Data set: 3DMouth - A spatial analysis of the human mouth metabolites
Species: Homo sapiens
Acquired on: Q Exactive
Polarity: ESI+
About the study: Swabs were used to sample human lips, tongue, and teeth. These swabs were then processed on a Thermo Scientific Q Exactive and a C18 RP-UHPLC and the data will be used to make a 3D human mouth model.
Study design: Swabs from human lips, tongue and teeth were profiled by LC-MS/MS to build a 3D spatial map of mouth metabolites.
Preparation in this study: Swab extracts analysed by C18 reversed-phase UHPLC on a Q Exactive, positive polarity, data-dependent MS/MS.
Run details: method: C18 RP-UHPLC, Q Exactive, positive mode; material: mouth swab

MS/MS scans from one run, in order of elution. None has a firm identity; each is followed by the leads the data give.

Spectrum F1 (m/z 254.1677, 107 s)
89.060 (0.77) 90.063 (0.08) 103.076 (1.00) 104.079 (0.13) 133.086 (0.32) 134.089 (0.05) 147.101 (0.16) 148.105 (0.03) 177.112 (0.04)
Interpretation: [M+H]+ of C11H24O6; a weak lead is 2,5,8,11,14-Pentaoxahexadecan-16-ol, COCCOCCOCCOCCOCCO or something close to it. Likely class: Organooxygen compounds. The selected precursor is its M+1 isotope peak.

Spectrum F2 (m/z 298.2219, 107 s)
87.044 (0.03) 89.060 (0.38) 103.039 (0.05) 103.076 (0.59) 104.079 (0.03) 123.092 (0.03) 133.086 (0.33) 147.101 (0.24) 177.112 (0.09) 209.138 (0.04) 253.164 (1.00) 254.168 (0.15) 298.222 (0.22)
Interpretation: Best ion formula, uncertain: C13H32NO6+.
Peak assignments: 89.060: C4H9O2+; 103.039: C4H7O3+; 103.076: C5H11O2+; 147.101: C7H15O3+; 253.164: C11H25O6+ (C2H7N lost); 298.222: precursor

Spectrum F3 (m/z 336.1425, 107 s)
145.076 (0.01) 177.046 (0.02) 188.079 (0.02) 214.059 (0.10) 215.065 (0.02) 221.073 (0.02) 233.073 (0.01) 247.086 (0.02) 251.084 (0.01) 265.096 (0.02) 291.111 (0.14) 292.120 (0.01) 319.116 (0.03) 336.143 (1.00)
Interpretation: Best ion formula, uncertain: C16H19N5NaO2+. This scan alone may not settle the call.
Peak assignments: 188.079: C8H11N3NaO+; 214.059: C9H9N3NaO2+; 221.073: C14H9N2O+; 233.073: C15H9N2O+; 251.084: C15H11N2O2+ (CH8N3Na lost); 319.116: C16H16N4NaO2+ (NH3 lost); 336.143: precursor

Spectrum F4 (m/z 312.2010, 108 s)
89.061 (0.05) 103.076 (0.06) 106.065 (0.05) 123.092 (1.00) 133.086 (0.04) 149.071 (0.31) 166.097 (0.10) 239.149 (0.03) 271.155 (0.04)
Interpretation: Best ion formula, uncertain: C13H30NO7+. This spectrum alone may not be enough to confirm it. Much of the strong signal is not assigned to this ion.

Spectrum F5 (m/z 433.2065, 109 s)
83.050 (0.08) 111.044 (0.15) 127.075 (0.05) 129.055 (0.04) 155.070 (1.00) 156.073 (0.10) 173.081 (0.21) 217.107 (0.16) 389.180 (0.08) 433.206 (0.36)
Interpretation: [M+H]+ of C20H32O10; best candidate, uncertain: 1,4,7,14,17,20-hexaoxacyclohexacosane-8,13,21,26-tetrone, O=C1CCCCC(=O)OCCOCCOC(=O)CCCCC(=O)OCCOCCO1. Likely class: Carboxylic acids and derivatives.
Structure candidates for C20H32O10 [M+H]+, most likely first: 1,4,7,14,17,20-hexaoxacyclohexacosane-8,13,21,26-tetrone, O=C1CCCCC(=O)OCCOCCOC(=O)CCCCC(=O)OCCOCCO1, p=67%; none of these, p=33%
Peak assignments: 83.050: C5H7O+; 111.044: C6H7O2+; 127.075: C7H11O2+; 129.055: C6H9O3+; 173.081: C8H13O4+; 217.107: C10H17O5+; 389.180: C18H29O9+ (C2H4O lost); 433.206: precursor

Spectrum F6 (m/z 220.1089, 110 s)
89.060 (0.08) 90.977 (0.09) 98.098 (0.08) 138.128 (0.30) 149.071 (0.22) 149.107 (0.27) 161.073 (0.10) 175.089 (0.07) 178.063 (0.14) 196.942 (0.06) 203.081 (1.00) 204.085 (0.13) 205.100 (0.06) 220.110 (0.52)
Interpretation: Ion formula C11H14N3O2+; adduct and structure open. This scan alone may not settle the call.
Peak assignments: 149.071: C8H9N2O+ (C3H5NO lost); 149.107: C9H13N2+ (C2HNO2 lost); 161.073: C9H9N2O+ (C2H5NO lost); 175.089: C10H11N2O+ (CH3NO lost); 178.063: C8H8N3O2+ (C3H6 lost); 203.081: C11H11N2O2+ (NH3 lost); 220.110: precursor

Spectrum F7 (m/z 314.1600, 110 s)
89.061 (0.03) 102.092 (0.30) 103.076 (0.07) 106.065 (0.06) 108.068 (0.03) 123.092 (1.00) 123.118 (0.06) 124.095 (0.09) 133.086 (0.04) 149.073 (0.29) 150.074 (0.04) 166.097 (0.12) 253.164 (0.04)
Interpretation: Best ion formula, uncertain: C16H20N5O2+. This scan alone may not settle the call.
Peak assignments: 102.092: C5H12NO+; 103.076: C5H11O2+; 106.065: C7H8N+; 123.092: C7H11N2+; 123.118: C9H15+; 149.073: C8H9N2O+; 166.097: C8H12N3O+

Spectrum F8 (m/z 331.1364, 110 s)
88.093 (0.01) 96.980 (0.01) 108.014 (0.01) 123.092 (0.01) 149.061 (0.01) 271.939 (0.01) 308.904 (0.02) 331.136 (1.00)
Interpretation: Best ion formula, uncertain: C13H24NaO8+. This ion alone may not settle the call.
